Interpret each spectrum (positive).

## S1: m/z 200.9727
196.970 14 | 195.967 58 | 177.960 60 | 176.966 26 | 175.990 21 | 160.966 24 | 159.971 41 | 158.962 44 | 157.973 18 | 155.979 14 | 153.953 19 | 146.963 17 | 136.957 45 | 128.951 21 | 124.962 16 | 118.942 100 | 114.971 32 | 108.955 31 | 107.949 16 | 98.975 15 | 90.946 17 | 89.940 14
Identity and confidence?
Likely inorganic or metal-containing ion. This scan alone may not settle the call. (p = 0.78). Elutes at 898 s.

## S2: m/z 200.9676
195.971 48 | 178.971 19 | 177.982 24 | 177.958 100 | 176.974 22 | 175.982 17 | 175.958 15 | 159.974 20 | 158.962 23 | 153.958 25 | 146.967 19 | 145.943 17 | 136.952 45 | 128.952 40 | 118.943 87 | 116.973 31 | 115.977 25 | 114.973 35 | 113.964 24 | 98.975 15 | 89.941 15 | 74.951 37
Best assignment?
Likely inorganic or metal-containing ion. This scan alone may not settle the call. (p = 0.78). Elutes at 901 s.

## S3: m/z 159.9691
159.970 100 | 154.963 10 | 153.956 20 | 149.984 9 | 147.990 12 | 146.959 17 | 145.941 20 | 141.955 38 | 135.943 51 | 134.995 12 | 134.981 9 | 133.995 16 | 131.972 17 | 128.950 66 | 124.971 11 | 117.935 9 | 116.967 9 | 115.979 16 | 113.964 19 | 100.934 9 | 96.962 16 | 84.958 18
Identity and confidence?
Best ion formula, uncertain: C4H2NO4S+. This scan alone may not settle the call. Some main peaks are unassigned, so the spectrum may be mixed. Elutes at 892 s.

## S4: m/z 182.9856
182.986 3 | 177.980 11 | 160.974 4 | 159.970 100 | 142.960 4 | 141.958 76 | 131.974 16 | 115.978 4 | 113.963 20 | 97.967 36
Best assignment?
Likely inorganic or metal-containing ion. (p = 0.80). Elutes at 894 s.

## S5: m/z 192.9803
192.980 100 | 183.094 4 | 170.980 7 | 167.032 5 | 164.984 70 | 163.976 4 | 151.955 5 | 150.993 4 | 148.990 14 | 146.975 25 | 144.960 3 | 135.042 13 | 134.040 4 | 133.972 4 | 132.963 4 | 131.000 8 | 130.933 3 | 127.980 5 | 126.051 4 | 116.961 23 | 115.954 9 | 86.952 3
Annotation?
Likely inorganic or metal-containing ion. This scan alone may not settle the call. (p = 0.78). Elutes at 897 s.

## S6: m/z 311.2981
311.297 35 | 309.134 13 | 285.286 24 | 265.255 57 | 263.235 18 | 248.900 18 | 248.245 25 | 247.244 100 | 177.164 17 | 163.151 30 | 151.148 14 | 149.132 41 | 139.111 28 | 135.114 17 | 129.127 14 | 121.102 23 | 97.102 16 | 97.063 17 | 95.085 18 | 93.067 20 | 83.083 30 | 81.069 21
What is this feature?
Neutral losses: C2H6O to 265.255. Fragments with one fitting formula: 97.102 C7H13+. Elutes at 901 s.

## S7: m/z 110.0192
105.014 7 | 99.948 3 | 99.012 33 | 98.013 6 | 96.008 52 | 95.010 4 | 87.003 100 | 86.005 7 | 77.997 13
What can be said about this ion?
Probably not a sample metabolite as such: magnesium adduct ion, MgC2H7O2Na+. (p = 0.81). Elutes at 896 s.

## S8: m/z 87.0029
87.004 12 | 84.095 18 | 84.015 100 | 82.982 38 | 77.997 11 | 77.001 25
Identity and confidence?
Likely inorganic or metal-containing ion. This scan alone may not settle the call. (p = 0.74). Elutes at 896 s.

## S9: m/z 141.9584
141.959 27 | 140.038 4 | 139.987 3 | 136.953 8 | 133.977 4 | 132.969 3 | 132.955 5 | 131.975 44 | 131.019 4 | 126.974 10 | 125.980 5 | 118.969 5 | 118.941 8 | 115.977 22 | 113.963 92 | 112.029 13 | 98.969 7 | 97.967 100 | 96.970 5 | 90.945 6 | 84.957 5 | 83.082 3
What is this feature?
Likely inorganic or metal-containing ion. (p = 0.80). Elutes at 896 s.

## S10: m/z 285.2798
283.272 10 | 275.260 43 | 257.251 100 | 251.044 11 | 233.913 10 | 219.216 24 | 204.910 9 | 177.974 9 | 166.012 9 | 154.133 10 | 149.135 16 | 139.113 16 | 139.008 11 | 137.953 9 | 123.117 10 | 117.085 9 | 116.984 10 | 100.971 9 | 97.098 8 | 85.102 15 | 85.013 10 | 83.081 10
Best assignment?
Best ion formula, uncertain: C18H37O2+. Some main peaks are unassigned, so the spectrum may be mixed. Elutes at 901 s.

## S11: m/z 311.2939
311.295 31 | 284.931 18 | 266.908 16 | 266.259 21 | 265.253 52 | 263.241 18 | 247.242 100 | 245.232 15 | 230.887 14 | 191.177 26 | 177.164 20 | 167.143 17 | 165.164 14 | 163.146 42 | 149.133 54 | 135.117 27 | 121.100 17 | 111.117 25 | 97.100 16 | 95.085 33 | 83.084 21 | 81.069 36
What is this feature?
A weak lead: FA 18:1 ethyl ester, C20H38O2, [M+H]+. (p = 0.54). Elutes at 900 s.
Fragment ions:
- 311.295 precursor
- 265.253 C18H33O+ (C2H6O lost)
- 247.242 C18H31+ (C2H8O2 lost)
- 167.143 C11H19O+
- 165.164 C12H21+
- 149.133 C11H17+
- 135.117 C10H15+
- 111.117 C8H15+
- 97.100 C7H13+
- 95.085 C7H11+
- 81.069 C6H9+

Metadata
Sample origin: Mus musculus
Mass spectrometer: maXis
Preparation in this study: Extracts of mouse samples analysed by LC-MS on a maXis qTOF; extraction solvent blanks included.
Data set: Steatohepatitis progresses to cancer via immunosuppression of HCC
